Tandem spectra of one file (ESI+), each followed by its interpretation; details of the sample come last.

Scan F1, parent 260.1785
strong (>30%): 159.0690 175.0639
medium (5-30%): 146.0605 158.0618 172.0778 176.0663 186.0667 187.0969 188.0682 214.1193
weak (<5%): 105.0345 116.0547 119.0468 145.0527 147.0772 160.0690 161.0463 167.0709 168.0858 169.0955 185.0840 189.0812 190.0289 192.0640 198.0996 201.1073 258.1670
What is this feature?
Ion formula probably C15H22N3O+. The call may need more than this one scan. Retention 185 s.

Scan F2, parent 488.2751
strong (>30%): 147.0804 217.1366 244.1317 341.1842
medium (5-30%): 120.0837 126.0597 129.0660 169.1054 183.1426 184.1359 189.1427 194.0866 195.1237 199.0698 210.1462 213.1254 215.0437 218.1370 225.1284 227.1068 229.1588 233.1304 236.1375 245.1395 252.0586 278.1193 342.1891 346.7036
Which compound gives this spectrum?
Ion formula probably C21H38N5O8+. The call may need more than this one scan. Retention 121 s.
Peak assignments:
- 129.0660 = C5H9N2O2+
- 147.0804 = C10H11O+
- 210.1462 = C7H20N3O4+
- 215.0437 = C11H7N2O3+
- 225.1284 = C16H17O+
- 227.1068 = C15H15O2+
- 229.1588 = C16H21O+

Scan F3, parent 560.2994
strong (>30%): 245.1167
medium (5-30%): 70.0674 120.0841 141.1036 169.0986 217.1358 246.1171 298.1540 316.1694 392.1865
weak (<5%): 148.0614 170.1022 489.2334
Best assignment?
Ion formula probably C24H42N5O10+. This scan alone may not settle the call. Retention 143 s.
Peak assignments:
- 141.1036 = C7H13N2O+
- 169.0986 = C8H13N2O2+
- 217.1358 = C13H17N2O+
- 245.1167 = C15H17O3+
- 246.1171 = C8H16N5O4+
- 316.1694 = C10H26N3O8+
Structure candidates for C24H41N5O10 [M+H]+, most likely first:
- CCC(C)C(NC(=O)C(CCC(=O)O)NC(=O)C(N)C(C)O)C(=O)N1CCCC1C(=O)NC(C(=O)O)C(C)O (in silico), p=0.06
- CC(C)CC(NC(=O)C(CCC(=O)O)NC(=O)C(N)C(C)O)C(=O)N1CCCC1C(=O)NC(C(=O)O)C(C)O (in silico), p=0.04
- none of these, p=0.90

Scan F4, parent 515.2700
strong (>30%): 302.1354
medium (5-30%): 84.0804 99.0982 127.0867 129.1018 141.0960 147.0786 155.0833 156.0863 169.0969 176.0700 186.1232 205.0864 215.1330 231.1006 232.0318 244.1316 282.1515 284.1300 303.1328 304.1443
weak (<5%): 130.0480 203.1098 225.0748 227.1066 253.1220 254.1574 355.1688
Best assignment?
Ion formula probably C27H39N4O4S+. This scan alone may not settle the call. Retention 106 s.
Peak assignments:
- 84.0804 = C5H10N+
- 127.0867 = C6H11N2O+
- 129.1018 = C6H13N2O+
- 155.0833 = C7H11N2O2+
- 169.0969 = C8H13N2O2+
- 176.0700 = C10H10NO2+
- 186.1232 = C8H16N3O2+
- 203.1098 = C10H19O2S+
- 205.0864 = C12H13O3+
- 215.1330 = C9H19N4S+
- 231.1006 = C14H15O3+
- 254.1574 = C14H24NOS+
- 303.1328 = C16H19N2O4+
Structure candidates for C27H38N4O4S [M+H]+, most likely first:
- Cc1ncsc1-c1ccc(CNC(=O)C2CCCN2C(=O)C(NC(=O)OC(C)(C)C)C(C)(C)C)cc1, p=0.24
- none of these, p=0.76

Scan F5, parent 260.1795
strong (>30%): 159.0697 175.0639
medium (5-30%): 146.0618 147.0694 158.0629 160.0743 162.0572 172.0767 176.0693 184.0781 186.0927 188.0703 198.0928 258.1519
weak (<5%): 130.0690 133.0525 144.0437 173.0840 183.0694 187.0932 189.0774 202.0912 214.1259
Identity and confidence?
Ion formula probably C15H22N3O+. The call may need more than this one scan. Retention 214 s.

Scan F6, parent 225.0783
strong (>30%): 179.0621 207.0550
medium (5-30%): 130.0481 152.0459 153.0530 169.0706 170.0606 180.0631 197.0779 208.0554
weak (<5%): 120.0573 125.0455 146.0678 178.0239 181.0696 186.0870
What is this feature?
Ion formula probably C12H9N4O+. Retention 179 s.

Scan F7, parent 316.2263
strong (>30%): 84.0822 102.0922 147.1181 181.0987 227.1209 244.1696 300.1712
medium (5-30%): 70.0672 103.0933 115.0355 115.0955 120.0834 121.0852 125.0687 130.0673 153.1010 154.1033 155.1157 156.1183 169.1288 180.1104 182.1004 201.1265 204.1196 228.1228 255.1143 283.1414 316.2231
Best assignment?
Ion formula probably C20H30NO2+. Some main peaks are unassigned, so the spectrum may be mixed. Retention 129 s.

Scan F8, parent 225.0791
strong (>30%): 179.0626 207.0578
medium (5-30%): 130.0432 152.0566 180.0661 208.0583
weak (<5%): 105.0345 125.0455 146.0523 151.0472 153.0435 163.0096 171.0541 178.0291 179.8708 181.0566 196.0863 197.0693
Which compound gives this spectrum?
Ion formula probably C12H9N4O+. Some main peaks are unassigned, so the spectrum may be mixed. Retention 177 s.

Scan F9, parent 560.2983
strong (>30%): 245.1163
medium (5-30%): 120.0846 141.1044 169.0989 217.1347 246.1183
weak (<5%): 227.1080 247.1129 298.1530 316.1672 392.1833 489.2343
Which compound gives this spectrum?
C24H42N5O10+; most likely C24H41N5O10 as [M+H]+. No structure assigned. This scan alone may not settle the call. Retention 141 s.
Peak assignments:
- 169.0989 = C8H13N2O2+
- 217.1347 = C13H17N2O+
- 245.1163 = C15H17O3+
Structure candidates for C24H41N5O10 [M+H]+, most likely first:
- CCC(C)C(NC(=O)C(CCC(=O)O)NC(=O)C(N)C(C)O)C(=O)N1CCCC1C(=O)NC(C(=O)O)C(C)O (in silico), p=0.09
- CC(C)CC(NC(=O)C(CCC(=O)O)NC(=O)C(N)C(C)O)C(=O)N1CCCC1C(=O)NC(C(=O)O)C(C)O (in silico), p=0.05
- none of these, p=0.86

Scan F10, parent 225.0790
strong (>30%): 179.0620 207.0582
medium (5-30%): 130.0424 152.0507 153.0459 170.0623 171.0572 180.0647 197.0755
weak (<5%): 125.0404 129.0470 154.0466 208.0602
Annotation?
Ion formula probably C12H9N4O+. Retention 206 s.

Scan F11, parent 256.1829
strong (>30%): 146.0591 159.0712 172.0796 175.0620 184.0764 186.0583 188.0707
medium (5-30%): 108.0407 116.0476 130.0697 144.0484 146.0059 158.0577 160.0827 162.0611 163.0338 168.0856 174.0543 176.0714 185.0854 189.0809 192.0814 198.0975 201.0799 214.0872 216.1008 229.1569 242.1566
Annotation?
Likely calcium adduct ion: CaC12H28N2O+. This scan alone may not settle the call. Retention 241 s.

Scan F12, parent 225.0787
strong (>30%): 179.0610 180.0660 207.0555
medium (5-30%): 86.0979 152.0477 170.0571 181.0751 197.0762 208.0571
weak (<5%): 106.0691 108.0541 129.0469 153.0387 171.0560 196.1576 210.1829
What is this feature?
Ion formula probably C12H9N4O+. Retention 175 s.

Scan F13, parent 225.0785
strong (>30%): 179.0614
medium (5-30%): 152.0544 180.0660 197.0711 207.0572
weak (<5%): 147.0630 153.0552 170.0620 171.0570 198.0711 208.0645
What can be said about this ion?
Ion formula probably C12H9N4O+. This scan alone may not settle the call. Retention 199 s.

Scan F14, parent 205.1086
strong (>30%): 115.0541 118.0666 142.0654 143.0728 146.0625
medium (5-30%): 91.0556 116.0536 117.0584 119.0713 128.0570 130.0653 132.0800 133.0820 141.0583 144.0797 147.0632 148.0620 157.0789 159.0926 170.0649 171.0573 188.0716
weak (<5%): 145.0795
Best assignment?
Likely calcium adduct ion: CaC6H19N3O2+. Retention 104 s.

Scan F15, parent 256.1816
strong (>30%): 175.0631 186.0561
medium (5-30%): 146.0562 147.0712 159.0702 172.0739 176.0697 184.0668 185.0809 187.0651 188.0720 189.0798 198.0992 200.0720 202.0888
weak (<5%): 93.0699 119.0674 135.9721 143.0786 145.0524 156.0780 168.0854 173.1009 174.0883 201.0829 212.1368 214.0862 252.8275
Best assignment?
Likely calcium adduct ion: CaC12H28N2O+. Retention 246 s.

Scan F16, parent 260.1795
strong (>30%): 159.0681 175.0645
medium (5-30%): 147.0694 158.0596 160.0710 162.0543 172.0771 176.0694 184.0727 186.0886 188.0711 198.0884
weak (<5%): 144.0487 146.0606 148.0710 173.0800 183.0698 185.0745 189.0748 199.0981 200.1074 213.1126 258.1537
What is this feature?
Ion formula probably C15H22N3O+. The call may need more than this one scan. Retention 216 s.

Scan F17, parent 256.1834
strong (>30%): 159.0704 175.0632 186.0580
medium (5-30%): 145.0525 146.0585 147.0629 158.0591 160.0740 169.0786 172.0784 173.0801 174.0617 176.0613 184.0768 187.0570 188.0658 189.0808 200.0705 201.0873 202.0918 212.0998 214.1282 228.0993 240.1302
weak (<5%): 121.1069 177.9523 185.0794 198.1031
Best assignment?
Likely calcium adduct ion: CaC12H28N2O+. This scan alone may not settle the call. Retention 244 s.

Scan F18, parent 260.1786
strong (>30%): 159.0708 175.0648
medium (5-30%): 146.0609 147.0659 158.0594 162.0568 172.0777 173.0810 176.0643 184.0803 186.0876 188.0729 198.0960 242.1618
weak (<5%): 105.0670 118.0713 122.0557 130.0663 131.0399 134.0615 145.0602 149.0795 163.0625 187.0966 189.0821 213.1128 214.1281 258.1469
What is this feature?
Ion formula probably C15H22N3O+. The call may need more than this one scan. Retention 193 s.

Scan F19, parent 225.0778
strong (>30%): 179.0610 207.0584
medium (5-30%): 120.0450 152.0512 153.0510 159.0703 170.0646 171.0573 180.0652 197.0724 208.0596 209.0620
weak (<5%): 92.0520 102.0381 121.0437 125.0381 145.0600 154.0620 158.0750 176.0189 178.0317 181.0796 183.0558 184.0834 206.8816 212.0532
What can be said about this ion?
Ion formula probably C12H9N4O+. Retention 195 s.

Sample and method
Species: Pseudomonas aeruginosa
Acquired on: microTOF LC
Preparation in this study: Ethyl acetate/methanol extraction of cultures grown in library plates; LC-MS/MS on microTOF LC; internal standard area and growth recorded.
Extract: ethyl acetate/methanol
Genotype: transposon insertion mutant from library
Strain: PA14
Dataset: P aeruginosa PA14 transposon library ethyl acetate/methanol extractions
Keywords: proteomics
Accession: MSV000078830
